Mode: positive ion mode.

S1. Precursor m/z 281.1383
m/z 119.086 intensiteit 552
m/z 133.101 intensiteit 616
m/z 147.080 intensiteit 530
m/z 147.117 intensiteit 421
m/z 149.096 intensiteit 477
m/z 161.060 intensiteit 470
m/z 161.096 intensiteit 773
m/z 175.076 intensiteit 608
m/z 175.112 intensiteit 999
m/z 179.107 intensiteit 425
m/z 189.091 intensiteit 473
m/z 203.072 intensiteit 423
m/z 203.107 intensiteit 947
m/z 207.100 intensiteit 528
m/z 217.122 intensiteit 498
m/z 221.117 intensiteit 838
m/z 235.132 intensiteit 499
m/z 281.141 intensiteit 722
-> Ion C15H21O5+, likely [M+H]+ of C15H20O5; structure open. (p = 0.83). Retention time: 5.2 min.
Assigned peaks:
  119.086 C9H11+
  133.101 C10H13+
  147.080 C10H11O+
  147.117 C11H15+
  149.096 C10H13O+
  161.060 C10H9O2+
  161.096 C11H13O+
  175.076 C11H11O2+
  175.112 C12H15O+
  179.107 C11H15O2+
  189.091 C12H13O2+
  203.072 C12H11O3+
  203.107 C13H15O2+
  281.141 precursor

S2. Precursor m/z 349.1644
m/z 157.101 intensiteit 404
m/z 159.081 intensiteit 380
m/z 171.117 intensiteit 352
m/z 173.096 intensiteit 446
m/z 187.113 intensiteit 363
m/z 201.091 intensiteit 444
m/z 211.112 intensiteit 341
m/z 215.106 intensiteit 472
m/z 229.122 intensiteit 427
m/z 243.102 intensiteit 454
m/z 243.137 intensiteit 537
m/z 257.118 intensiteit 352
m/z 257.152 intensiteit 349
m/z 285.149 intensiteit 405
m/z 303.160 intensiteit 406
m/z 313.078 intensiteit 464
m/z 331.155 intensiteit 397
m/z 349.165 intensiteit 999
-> Ion C19H25O6+, likely [M+H]+ of C19H24O6; structure open. (p = 0.83). Retention time: 5.2 min.
Assigned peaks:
  157.101 C12H13+
  159.081 C11H11O+
  171.117 C13H15+
  173.096 C12H13O+
  187.113 C13H15O+
  201.091 C13H13O2+
  211.112 C15H15O+
  215.106 C14H15O2+
  229.122 C15H17O2+
  243.102 C15H15O3+
  257.118 C16H17O3+
  285.149 C18H21O3+
  303.160 C18H23O4+
  331.155 C19H23O5+
  349.165 precursor

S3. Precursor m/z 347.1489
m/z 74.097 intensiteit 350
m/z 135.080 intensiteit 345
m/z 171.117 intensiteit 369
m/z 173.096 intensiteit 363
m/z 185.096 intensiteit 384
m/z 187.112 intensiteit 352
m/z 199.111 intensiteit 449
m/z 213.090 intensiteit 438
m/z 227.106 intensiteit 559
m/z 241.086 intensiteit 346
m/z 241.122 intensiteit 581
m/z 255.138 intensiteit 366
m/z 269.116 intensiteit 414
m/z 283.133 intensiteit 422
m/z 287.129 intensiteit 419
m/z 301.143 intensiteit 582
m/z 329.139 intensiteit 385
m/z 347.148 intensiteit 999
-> Ion C19H23O6+, likely [M+H]+ of C19H22O6; structure open. (p = 0.85). Retention time: 5.4 min.
Assigned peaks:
  135.080 C9H11O+
  171.117 C13H15+
  173.096 C12H13O+
  185.096 C13H13O+
  187.112 C13H15O+
  199.111 C14H15O+
  227.106 C15H15O2+
  241.086 C15H13O3+
  255.138 C17H19O2+
  283.133 C18H19O3+
  287.129 C17H19O4+
  329.139 C19H21O5+
  347.148 precursor

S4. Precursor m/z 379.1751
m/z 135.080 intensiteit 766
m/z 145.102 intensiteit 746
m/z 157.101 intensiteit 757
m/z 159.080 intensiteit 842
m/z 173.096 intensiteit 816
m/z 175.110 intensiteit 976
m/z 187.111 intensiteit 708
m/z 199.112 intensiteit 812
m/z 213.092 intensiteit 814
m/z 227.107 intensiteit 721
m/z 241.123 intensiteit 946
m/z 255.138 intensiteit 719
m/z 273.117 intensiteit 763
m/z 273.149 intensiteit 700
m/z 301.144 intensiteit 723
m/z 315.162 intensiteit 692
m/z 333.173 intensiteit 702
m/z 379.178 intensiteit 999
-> Ion C20H27O7+, likely [M+H]+ of C20H26O7; structure open. (p = 0.91). Retention time: 5.5 min.
Structure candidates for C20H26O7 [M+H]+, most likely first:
  COC1C2OC(=O)C(C2C(C)C)C2C3OC3C3(CC(C(C)=O)C(=O)O3)C12C (in silico) 0.12
  CCC1CC2(OC1=O)C1OC1C13OC(C)(C)C4C(OC(=O)C41)C(OC)C23C (in silico) 0.04
  C=C(C)C1(O)OC2CC3(C)OC(=CC3=O)C(C)C(OC)C3OC(=O)C1(C)C23 0.03
  not listed 0.81
Assigned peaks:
  135.080 C9H11O+
  145.102 C11H13+
  157.101 C12H13+
  159.080 C11H11O+
  173.096 C12H13O+
  187.111 C13H15O+
  199.112 C14H15O+
  213.092 C14H13O2+
  227.107 C15H15O2+
  241.123 C16H17O2+
  273.149 C17H21O3+
  301.144 C18H21O4+
  379.178 precursor

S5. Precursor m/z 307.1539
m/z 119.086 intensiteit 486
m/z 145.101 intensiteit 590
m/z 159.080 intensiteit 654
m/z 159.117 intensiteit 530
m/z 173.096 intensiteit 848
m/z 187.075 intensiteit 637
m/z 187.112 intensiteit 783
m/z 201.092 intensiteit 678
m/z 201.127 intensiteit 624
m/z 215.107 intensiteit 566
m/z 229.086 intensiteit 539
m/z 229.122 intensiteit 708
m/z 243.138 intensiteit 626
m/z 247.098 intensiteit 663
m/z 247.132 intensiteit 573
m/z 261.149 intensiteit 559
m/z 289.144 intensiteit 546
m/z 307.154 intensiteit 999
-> Ion C17H23O5+, likely [M+H]+ of C17H22O5; structure open. (p = 0.77). Retention time: 5.5 min.
Assigned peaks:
  119.086 C9H11+
  145.101 C11H13+
  159.080 C11H11O+
  159.117 C12H15+
  173.096 C12H13O+
  187.075 C12H11O2+
  187.112 C13H15O+
  201.092 C13H13O2+
  201.127 C14H17O+
  215.107 C14H15O2+
  229.086 C14H13O3+
  243.138 C16H19O2+
  261.149 C16H21O3+
  289.144 C17H21O4+
  307.154 precursor

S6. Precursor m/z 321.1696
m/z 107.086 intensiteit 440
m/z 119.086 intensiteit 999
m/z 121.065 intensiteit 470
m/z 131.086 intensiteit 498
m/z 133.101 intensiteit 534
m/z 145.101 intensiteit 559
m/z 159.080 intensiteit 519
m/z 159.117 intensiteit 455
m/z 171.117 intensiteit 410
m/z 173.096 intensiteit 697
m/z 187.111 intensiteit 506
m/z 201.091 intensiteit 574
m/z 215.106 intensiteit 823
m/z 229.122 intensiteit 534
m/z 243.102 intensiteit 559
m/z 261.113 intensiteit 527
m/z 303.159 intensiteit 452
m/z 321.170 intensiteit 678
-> Ion C18H25O5+, likely [M+H]+ of C18H24O5; structure open. (p = 0.85). Retention time: 5.6 min.
Assigned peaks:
  107.086 C8H11+
  119.086 C9H11+
  121.065 C8H9O+
  131.086 C10H11+
  133.101 C10H13+
  145.101 C11H13+
  159.080 C11H11O+
  159.117 C12H15+
  171.117 C13H15+
  173.096 C12H13O+
  187.111 C13H15O+
  201.091 C13H13O2+
  215.106 C14H15O2+
  229.122 C15H17O2+
  243.102 C15H15O3+
  261.113 C15H17O4+
  321.170 precursor

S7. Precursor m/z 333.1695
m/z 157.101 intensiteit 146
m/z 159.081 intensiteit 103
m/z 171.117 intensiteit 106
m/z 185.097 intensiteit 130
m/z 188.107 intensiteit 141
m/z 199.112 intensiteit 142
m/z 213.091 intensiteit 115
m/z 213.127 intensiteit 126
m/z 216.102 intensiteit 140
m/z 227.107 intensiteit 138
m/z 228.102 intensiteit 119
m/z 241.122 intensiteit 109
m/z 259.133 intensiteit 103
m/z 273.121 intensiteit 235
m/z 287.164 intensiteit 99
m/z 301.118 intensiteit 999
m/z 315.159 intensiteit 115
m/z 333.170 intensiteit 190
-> The ion is C19H25O5+. Retention time: 5.7 min.

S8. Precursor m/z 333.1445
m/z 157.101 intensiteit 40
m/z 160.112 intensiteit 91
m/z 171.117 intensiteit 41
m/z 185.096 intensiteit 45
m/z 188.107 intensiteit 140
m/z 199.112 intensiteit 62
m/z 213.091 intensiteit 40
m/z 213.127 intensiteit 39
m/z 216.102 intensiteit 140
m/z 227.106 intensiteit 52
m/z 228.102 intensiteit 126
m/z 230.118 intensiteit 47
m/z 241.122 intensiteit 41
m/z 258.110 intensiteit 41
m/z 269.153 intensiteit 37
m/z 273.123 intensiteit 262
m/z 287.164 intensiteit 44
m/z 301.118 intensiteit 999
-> Ion C17H21N2O5+, likely [M+H]+ of C17H20N2O5; structure open. Retention time: 5.7 min.

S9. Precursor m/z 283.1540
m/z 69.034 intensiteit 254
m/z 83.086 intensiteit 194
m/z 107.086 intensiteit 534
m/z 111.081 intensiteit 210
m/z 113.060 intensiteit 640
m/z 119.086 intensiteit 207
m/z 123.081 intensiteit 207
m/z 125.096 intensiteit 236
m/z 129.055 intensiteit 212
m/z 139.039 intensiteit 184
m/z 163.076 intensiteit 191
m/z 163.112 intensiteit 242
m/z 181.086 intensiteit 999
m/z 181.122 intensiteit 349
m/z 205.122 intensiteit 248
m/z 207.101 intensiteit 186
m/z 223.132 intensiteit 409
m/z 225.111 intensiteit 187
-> Ion C15H23O5+, likely [M+H]+ of C15H22O5; structure open. (p = 0.90). Retention time: 5.7 min.
Assigned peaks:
  69.034 C4H5O+
  83.086 C6H11+
  107.086 C8H11+
  111.081 C7H11O+
  113.060 C6H9O2+
  119.086 C9H11+
  123.081 C8H11O+
  125.096 C8H13O+
  129.055 C6H9O3+
  139.039 C7H7O3+
  163.076 C10H11O2+
  163.112 C11H15O+
  181.086 C10H13O3+
  181.122 C11H17O2+
  205.122 C13H17O2+
  207.101 C12H15O3+

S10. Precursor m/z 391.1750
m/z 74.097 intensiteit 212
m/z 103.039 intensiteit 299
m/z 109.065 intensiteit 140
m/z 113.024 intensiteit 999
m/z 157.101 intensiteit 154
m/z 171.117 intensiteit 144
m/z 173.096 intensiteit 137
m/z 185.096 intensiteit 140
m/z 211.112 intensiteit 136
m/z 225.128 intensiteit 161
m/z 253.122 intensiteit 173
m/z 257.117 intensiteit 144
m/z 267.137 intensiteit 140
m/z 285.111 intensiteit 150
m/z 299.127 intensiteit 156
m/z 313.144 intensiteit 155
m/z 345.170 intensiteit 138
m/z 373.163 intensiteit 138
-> Ion C21H27O7+, likely [M+H]+ of C21H26O7; structure open. (p = 0.85). Retention time: 5.7 min.
Assigned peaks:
  103.039 C4H7O3+
  109.065 C7H9O+
  113.024 C5H5O3+
  157.101 C12H13+
  171.117 C13H15+
  173.096 C12H13O+
  185.096 C13H13O+
  211.112 C15H15O+
  225.128 C16H17O+
  257.117 C16H17O3+
  313.144 C19H21O4+
  345.170 C20H25O5+

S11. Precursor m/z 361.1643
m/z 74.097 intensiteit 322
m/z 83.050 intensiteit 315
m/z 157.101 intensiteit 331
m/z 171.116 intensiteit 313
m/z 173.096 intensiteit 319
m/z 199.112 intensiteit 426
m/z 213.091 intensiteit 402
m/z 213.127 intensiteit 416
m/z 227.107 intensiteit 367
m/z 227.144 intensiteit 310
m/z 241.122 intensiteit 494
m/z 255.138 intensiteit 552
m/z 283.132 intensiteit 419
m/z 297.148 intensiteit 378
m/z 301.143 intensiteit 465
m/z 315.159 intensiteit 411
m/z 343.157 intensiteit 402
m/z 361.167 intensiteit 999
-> Ion C20H25O6+, likely [M+H]+ of C20H24O6; structure open. (p = 0.93). Retention time: 5.8 min.
Assigned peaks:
  83.050 C5H7O+
  157.101 C12H13+
  171.116 C13H15+
  173.096 C12H13O+
  199.112 C14H15O+
  213.091 C14H13O2+
  213.127 C15H17O+
  227.107 C15H15O2+
  227.144 C16H19O+
  241.122 C16H17O2+
  301.143 C18H21O4+
  315.159 C19H23O4+
  361.167 precursor

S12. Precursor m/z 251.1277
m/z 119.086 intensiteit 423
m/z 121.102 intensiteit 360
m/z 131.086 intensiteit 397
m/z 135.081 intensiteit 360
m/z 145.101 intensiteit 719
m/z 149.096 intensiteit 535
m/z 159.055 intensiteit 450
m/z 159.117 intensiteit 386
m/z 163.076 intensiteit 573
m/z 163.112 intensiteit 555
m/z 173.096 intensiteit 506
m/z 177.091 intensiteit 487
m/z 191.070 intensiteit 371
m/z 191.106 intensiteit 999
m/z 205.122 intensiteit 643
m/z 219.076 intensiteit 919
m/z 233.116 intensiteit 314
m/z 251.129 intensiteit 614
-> Ion C14H19O4+, likely [M+H]+ of C14H18O4; structure open. (p = 0.84). Retention time: 5.8 min.
Assigned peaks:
  119.086 C9H11+
  121.102 C9H13+
  131.086 C10H11+
  135.081 C9H11O+
  145.101 C11H13+
  149.096 C10H13O+
  159.117 C12H15+
  163.076 C10H11O2+
  163.112 C11H15O+
  173.096 C12H13O+
  177.091 C11H13O2+
  191.106 C12H15O2+
  251.129 precursor

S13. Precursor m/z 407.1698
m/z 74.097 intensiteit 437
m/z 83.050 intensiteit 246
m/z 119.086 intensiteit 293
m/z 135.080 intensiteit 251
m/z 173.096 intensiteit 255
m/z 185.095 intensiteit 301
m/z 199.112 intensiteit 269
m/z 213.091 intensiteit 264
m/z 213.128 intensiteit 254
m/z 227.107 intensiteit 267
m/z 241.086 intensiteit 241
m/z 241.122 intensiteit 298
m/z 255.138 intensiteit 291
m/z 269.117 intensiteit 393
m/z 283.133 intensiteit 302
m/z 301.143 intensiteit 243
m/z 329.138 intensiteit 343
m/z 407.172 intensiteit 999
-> Ion C21H27O8+, likely [M+H]+ of C21H26O8; structure open. (p = 0.90). Retention time: 5.8 min.
Assigned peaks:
  83.050 C5H7O+
  119.086 C9H11+
  135.080 C9H11O+
  173.096 C12H13O+
  199.112 C14H15O+
  213.091 C14H13O2+
  213.128 C15H17O+
  227.107 C15H15O2+
  241.086 C15H13O3+
  255.138 C17H19O2+
  269.117 C17H17O3+
  283.133 C18H19O3+
  301.143 C18H21O4+
  329.138 C19H21O5+
  407.172 precursor

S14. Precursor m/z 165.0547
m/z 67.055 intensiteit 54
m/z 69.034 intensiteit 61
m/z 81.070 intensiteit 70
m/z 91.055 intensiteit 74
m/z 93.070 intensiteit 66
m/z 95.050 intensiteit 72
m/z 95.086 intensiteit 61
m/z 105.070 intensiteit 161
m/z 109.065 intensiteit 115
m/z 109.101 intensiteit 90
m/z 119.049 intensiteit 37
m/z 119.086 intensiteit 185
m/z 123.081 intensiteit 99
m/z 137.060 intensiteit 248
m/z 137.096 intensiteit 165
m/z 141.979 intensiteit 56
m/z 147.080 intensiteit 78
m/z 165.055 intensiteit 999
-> Tentative composition C9H9O3+. (p = 0.63). Retention time: 5.8 min.
Assigned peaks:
  67.055 C5H7+
  69.034 C4H5O+
  81.070 C6H9+
  91.055 C7H7+
  93.070 C7H9+
  95.050 C6H7O+
  109.065 C7H9O+
  119.049 C8H7O+
  137.060 C8H9O2+
  165.055 precursor

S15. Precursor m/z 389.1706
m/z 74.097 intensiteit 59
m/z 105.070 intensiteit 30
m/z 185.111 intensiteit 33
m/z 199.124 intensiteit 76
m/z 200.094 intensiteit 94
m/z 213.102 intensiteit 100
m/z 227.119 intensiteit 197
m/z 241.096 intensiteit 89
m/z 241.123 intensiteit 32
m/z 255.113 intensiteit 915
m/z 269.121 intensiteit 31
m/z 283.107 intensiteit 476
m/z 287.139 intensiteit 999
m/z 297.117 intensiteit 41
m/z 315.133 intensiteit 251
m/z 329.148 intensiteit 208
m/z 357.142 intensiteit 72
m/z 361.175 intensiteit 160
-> Ion C20H25N2O6+, likely [M+H]+ of C20H24N2O6; structure open. (p = 0.89). Retention time: 5.9 min.
Assigned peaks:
  74.097 C4H12N+
  199.124 C13H15N2+
  213.102 C13H13N2O+
  227.119 C14H15N2O+
  255.113 C15H15N2O2+
  287.139 C16H19N2O3+

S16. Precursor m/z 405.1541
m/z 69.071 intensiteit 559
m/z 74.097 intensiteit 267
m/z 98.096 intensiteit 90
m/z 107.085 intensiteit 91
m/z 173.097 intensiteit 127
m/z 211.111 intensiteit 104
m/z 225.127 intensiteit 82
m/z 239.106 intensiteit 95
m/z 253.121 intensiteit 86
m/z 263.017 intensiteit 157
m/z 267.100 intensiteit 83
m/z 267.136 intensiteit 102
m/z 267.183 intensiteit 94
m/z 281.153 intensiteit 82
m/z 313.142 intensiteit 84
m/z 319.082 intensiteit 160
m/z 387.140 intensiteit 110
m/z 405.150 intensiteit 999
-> Low-mass fragments fit 98.096 C6H12N+, 74.097 C4H12N+, 69.071 C5H9+. Retention time: 5.9 min.

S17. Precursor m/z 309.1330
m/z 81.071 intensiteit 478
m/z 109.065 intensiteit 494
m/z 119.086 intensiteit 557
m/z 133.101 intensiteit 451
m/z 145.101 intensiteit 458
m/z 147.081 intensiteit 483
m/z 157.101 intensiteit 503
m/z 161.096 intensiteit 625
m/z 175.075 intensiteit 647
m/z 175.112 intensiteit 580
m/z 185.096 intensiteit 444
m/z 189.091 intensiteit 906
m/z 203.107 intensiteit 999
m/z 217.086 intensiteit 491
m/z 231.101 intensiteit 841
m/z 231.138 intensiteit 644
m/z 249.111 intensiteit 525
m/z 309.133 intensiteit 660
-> Ion C16H21O6+, likely [M+H]+ of C16H20O6; structure open. (p = 0.83). Retention time: 6.0 min.
Assigned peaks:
  81.071 C6H9+
  109.065 C7H9O+
  119.086 C9H11+
  133.101 C10H13+
  145.101 C11H13+
  147.081 C10H11O+
  157.101 C12H13+
  161.096 C11H13O+
  175.075 C11H11O2+
  175.112 C12H15O+
  185.096 C13H13O+
  189.091 C12H13O2+
  203.107 C13H15O2+
  217.086 C13H13O3+
  231.138 C15H19O2+
  309.133 precursor

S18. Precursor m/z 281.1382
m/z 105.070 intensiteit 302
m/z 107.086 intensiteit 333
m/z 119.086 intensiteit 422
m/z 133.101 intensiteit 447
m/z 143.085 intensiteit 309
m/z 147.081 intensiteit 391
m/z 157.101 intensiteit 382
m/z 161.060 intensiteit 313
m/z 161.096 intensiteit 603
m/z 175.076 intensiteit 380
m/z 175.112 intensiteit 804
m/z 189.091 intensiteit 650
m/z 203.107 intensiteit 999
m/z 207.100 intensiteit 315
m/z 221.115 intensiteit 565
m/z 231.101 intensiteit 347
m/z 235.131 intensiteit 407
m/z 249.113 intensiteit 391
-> Ion C15H21O5+, likely [M+H]+ of C15H20O5; structure open. (p = 0.87). Retention time: 6.0 min.
Assigned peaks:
  105.070 C8H9+
  107.086 C8H11+
  119.086 C9H11+
  133.101 C10H13+
  143.085 C11H11+
  147.081 C10H11O+
  157.101 C12H13+
  161.060 C10H9O2+
  161.096 C11H13O+
  175.076 C11H11O2+
  175.112 C12H15O+
  189.091 C12H13O2+
  203.107 C13H15O2+
  249.113 C14H17O4+

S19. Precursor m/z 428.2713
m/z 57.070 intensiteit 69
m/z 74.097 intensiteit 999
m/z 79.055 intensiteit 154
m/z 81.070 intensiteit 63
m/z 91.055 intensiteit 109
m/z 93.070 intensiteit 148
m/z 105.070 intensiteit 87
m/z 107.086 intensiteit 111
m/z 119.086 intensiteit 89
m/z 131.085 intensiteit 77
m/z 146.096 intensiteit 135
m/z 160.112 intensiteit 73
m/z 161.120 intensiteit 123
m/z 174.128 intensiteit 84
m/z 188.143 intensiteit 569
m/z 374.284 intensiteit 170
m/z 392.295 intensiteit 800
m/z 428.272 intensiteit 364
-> Ranked ion formulas (unconfirmed): C27H39ClNO+ (89% of fragment height). Losses from the precursor: HCl to 392.295. Low-mass fragments fit 174.128 C12H16N+, 160.112 C11H14N+, 146.096 C10H12N+, 131.085 C10H11+, 119.086 C9H11+, 107.086 C8H11+, 105.070 C8H9+, 93.070 C7H9+, 91.055 C7H7+, 81.070 C6H9+, 79.055 C6H7+, 74.097 C4H12N+, 57.070 C4H9+. Retention time: 6.1 min.

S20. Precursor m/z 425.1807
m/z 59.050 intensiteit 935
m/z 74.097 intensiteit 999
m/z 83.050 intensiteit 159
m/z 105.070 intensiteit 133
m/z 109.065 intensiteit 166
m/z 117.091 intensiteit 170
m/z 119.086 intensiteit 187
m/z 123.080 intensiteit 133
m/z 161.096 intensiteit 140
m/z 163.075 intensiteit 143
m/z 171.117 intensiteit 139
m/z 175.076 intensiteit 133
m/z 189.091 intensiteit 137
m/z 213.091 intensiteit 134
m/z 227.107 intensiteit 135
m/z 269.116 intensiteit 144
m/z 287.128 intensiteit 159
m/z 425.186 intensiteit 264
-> Tentative composition C21H29O9+. (p = 0.57). Retention time: 6.2 min.
Assigned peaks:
  59.050 C3H7O+
  83.050 C5H7O+
  105.070 C8H9+
  109.065 C7H9O+
  117.091 C6H13O2+
  119.086 C9H11+
  123.080 C8H11O+
  161.096 C11H13O+
  163.075 C10H11O2+
  171.117 C13H15+
  175.076 C11H11O2+
  189.091 C12H13O2+
  213.091 C14H13O2+
  227.107 C15H15O2+
  287.128 C17H19O4+
  425.186 precursor

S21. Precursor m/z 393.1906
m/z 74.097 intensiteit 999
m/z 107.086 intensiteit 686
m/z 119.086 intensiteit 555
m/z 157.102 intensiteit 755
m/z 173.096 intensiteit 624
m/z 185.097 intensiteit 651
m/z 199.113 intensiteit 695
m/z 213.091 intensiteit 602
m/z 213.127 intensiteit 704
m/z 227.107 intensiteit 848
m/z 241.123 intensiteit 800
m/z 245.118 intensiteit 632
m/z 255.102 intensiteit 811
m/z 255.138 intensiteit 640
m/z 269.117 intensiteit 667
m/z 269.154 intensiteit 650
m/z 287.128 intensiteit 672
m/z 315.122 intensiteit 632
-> Tentative composition C21H29O7+. A better scan would help confirm this. (p = 0.82). Retention time: 6.2 min.
Assigned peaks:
  107.086 C8H11+
  119.086 C9H11+
  157.102 C12H13+
  173.096 C12H13O+
  185.097 C13H13O+
  199.113 C14H15O+
  213.091 C14H13O2+
  213.127 C15H17O+
  227.107 C15H15O2+
  241.123 C16H17O2+
  245.118 C15H17O3+
  255.138 C17H19O2+
  269.154 C18H21O2+
  287.128 C17H19O4+

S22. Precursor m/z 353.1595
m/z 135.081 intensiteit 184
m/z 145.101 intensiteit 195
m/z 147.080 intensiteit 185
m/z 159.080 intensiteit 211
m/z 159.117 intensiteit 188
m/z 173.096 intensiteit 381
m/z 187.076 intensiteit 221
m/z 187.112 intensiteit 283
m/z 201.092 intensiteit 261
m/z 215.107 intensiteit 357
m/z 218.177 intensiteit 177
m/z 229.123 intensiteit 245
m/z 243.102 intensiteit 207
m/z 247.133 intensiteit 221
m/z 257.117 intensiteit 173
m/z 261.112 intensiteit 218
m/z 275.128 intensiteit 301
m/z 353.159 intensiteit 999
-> Tentative composition C18H25O7+. (p = 0.69). Retention time: 6.2 min.
Assigned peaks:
  135.081 C9H11O+
  145.101 C11H13+
  147.080 C10H11O+
  159.080 C11H11O+
  159.117 C12H15+
  173.096 C12H13O+
  187.076 C12H11O2+
  187.112 C13H15O+
  201.092 C13H13O2+
  215.107 C14H15O2+
  229.123 C15H17O2+
  243.102 C15H15O3+
  247.133 C15H19O3+
  261.112 C15H17O4+
  275.128 C16H19O4+
  353.159 precursor

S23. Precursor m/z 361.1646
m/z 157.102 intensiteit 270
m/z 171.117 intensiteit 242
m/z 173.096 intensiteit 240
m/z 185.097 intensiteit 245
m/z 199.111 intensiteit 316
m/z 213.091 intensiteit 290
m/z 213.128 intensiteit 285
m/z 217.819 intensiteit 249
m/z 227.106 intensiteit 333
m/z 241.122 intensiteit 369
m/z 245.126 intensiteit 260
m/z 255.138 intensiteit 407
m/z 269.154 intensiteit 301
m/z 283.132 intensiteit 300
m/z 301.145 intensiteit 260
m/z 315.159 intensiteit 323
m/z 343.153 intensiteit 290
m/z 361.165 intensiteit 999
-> Ion C20H25O6+, likely [M+H]+ of C20H24O6; structure open. (p = 0.81). Retention time: 6.2 min.
Assigned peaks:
  157.102 C12H13+
  171.117 C13H15+
  173.096 C12H13O+
  185.097 C13H13O+
  199.111 C14H15O+
  213.091 C14H13O2+
  213.128 C15H17O+
  227.106 C15H15O2+
  241.122 C16H17O2+
  255.138 C17H19O2+
  269.154 C18H21O2+
  301.145 C18H21O4+
  315.159 C19H23O4+
  361.165 precursor

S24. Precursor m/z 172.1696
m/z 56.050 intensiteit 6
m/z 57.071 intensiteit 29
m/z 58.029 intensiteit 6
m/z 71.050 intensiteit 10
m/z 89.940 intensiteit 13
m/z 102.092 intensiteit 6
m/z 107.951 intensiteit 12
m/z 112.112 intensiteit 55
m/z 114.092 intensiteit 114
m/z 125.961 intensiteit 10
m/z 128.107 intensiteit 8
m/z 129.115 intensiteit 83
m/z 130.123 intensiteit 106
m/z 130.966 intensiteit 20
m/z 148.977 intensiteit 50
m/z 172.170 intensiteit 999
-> [M+H]+ of C10H21NO; best candidate, uncertain: WS-23, CNC(=O)C(C)(C(C)C)C(C)C. (p = 0.55). Retention time: 6.3 min.
Structure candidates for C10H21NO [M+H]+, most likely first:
  WS-23, CNC(=O)C(C)(C(C)C)C(C)C 0.55
  not listed 0.45
Assigned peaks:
  56.050 C3H6N+
  57.071 C4H9+
  58.029 C2H4NO+
  71.050 C4H7O+
  102.092 C5H12NO+
  112.112 C7H14N+
  114.092 C6H12NO+
  128.107 C7H14NO+
  130.123 C7H16NO+
  172.170 precursor

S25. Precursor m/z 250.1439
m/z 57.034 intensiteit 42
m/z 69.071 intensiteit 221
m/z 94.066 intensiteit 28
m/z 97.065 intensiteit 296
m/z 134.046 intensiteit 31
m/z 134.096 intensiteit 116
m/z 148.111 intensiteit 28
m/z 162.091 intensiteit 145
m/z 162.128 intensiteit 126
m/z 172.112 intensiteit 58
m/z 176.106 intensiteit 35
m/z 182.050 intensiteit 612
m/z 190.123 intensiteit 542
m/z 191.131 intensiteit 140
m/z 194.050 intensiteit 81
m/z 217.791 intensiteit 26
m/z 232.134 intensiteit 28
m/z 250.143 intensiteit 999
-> The ion is C14H20NO3+. (p = 1.00). Retention time: 6.3 min.
Assigned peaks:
  57.034 C3H5O+
  69.071 C5H9+
  94.066 C6H8N+
  97.065 C6H9O+
  134.096 C9H12N+
  162.091 C10H12NO+
  162.128 C11H16N+
  172.112 C12H14N+
  190.123 C12H16NO+
  191.131 C12H17NO+•
  232.134 C14H18NO2+
  250.143 precursor

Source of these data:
Source given for the study: environmental samples
Instrument: Q Exactive HF
Preparation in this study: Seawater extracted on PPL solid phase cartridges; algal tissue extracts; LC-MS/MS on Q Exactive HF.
Setting: kelp forest site 1
Water position: Mid_water
Extract: PPL solid phase extraction
Material: seawater dissolved organic matter
Project: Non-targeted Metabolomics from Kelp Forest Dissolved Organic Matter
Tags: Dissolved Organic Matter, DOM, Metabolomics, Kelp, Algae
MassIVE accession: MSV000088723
